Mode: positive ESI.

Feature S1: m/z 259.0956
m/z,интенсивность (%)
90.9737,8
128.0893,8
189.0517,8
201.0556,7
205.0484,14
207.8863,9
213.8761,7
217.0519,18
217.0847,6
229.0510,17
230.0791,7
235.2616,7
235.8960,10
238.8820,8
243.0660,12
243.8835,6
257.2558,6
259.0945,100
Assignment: Likely formula C15H14O4 ([M+H]+, ion C15H15O4+). Retention 11.9 min.

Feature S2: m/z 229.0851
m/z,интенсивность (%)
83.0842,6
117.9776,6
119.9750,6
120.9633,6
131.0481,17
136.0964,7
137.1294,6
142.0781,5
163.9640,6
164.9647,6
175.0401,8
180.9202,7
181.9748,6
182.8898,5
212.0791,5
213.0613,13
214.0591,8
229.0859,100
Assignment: Ion formula C14H13O3+; adduct and structure open. This scan alone may not settle the call. Retention 11.9 min.

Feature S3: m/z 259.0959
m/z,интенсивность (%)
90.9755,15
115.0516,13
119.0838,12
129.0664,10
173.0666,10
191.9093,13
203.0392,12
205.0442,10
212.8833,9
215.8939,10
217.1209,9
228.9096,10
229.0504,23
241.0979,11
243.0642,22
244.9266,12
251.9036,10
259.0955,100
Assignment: Ion formula probably C15H15O4+. Retention 11.9 min.

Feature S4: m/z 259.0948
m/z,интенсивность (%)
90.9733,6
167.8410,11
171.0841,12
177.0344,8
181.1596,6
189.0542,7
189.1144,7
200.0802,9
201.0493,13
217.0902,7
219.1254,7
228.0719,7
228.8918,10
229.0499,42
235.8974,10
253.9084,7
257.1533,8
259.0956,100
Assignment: Ion formula C15H15O4+; adduct and structure open. This scan alone may not settle the call. Retention 12.0 min.

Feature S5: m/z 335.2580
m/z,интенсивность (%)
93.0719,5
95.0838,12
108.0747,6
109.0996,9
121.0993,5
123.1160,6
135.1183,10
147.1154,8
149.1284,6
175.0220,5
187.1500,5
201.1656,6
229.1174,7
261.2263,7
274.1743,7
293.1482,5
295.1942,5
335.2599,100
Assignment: Ion formula C21H35O3+; adduct and structure open. This scan alone may not settle the call. Retention 12.1 min.

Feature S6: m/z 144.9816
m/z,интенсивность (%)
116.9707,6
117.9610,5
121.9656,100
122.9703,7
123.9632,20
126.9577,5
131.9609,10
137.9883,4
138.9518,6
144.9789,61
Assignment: Likely inorganic or metal-containing ion. Retention 12.1 min.

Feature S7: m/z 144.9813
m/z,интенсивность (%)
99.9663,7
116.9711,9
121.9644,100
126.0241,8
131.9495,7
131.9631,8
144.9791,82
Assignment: Likely inorganic or metal-containing ion. Retention 12.1 min.

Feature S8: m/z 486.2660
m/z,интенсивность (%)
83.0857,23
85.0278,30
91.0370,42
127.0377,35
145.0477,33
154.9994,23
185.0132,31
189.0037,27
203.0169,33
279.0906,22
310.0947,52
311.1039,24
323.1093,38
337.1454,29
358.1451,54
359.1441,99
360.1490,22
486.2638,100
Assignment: By mass alone: 83.0857 C6H11+. Retention 12.1 min.

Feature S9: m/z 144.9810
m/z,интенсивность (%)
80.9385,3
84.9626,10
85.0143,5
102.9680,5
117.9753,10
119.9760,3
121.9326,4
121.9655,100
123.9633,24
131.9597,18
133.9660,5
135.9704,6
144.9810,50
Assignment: Likely inorganic or metal-containing ion. Retention 12.2 min.

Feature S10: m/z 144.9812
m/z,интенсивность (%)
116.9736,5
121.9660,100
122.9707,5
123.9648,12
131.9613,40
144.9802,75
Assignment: Likely inorganic or metal-containing ion. Retention 12.2 min.

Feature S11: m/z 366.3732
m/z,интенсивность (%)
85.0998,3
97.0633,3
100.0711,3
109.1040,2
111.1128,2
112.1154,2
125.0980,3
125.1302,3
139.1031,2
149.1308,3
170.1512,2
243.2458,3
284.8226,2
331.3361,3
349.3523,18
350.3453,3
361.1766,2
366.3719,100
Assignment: Ion formula probably C24H48NO+. Retention 12.2 min.

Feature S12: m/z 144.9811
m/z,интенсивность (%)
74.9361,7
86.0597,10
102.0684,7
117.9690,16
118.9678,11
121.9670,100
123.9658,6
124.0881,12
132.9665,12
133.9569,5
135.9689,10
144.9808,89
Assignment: Ion formula probably C2H7ClO3P+. This scan alone may not settle the call. Much of the strong signal is not assigned to this ion. Retention 12.2 min.

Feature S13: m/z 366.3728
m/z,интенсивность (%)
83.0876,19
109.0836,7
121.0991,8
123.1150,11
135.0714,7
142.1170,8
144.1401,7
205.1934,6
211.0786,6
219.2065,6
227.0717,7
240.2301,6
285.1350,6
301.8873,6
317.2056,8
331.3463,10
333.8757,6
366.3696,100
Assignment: Ion formula probably C24H48NO+. This scan alone may not settle the call. Retention 12.3 min.

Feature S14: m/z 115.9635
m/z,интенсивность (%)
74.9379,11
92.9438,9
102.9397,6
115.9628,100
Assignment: Likely inorganic or metal-containing ion. This scan alone may not settle the call. Retention 12.3 min.

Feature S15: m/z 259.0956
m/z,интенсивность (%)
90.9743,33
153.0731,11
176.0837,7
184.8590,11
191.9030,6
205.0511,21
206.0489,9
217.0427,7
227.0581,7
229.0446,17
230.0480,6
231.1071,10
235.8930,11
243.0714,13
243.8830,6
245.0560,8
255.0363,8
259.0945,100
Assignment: Ion formula C15H15O4+; adduct and structure open. This scan alone may not settle the call. Retention 12.6 min.

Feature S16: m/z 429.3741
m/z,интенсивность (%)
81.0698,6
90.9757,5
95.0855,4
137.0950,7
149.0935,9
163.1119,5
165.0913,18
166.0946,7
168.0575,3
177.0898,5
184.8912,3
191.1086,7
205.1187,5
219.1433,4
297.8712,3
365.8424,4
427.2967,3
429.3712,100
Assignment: Ion formula probably C29H49O2+. Retention 12.6 min.

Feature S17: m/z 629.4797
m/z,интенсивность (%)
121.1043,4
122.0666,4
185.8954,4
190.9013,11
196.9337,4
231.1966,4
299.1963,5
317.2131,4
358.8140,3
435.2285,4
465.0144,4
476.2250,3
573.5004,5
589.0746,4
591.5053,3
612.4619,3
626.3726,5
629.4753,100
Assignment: Ion formula probably C37H66NaO6+. The call may need more than this one scan. Retention 12.6 min.

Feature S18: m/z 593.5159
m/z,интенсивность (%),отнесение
81.0671,10,
85.1030,7,
90.9729,7,
95.0843,13,C7H11+
119.0849,13,C9H11+
167.1445,9,
245.2222,12,
263.2336,27,
264.2401,9,
313.2715,99,C19H37O3+
314.2736,23,
337.2730,100,C21H37O3+
338.2733,8,
428.1664,11,
548.6559,7,
575.5062,41,C37H67O4+ (H2O lost)
576.5193,19,
577.5175,11,
Assignment: Ion formula probably C37H69O5+. Retention 12.6 min.

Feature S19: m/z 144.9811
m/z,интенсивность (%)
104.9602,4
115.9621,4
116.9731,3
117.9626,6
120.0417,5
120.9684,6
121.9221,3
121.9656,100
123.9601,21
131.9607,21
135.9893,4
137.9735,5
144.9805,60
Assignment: Likely inorganic or metal-containing ion. Retention 12.7 min.

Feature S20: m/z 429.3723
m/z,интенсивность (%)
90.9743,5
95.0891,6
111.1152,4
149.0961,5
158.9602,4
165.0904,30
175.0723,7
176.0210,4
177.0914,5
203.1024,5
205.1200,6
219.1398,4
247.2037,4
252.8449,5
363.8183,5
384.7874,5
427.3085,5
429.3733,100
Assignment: Ion formula probably C29H49O2+. Retention 12.7 min.

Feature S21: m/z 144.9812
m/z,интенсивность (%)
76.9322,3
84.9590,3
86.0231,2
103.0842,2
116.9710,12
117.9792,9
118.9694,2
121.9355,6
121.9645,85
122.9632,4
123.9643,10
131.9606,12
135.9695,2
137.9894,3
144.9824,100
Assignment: Likely inorganic or metal-containing ion. Retention 12.8 min.

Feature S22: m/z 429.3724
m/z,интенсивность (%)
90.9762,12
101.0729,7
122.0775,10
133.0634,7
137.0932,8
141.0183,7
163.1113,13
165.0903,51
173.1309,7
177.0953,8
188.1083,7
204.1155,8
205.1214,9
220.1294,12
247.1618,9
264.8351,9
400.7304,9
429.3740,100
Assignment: Ion formula probably C29H49O2+. Retention 12.8 min.

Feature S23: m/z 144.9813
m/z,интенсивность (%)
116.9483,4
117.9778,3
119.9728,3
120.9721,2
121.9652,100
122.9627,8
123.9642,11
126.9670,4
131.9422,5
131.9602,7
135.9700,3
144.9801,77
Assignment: Likely inorganic or metal-containing ion. Retention 12.8 min.

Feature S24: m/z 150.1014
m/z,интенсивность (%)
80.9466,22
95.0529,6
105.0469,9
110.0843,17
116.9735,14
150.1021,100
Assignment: Ion formula probably C8H12N3+. This scan alone may not settle the call. Retention 12.8 min.

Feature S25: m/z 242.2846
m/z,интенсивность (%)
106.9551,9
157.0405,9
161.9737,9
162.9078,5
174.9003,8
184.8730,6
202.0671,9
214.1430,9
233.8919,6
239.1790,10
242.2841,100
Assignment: Ion formula probably C16H36N+. Retention 12.8 min.

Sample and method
Source: Citrus sinensis
Mass spectrometer: maXis 4G
Study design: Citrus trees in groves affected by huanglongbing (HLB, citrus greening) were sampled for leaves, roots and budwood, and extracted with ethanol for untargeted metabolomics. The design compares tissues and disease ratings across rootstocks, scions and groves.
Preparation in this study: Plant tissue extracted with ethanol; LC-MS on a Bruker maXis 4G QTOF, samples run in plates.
Health: Non-Survivor
Hlb disease rating: 3
Genotype: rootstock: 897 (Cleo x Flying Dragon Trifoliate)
Material: Leaf
Strain: Ruby Red
Study: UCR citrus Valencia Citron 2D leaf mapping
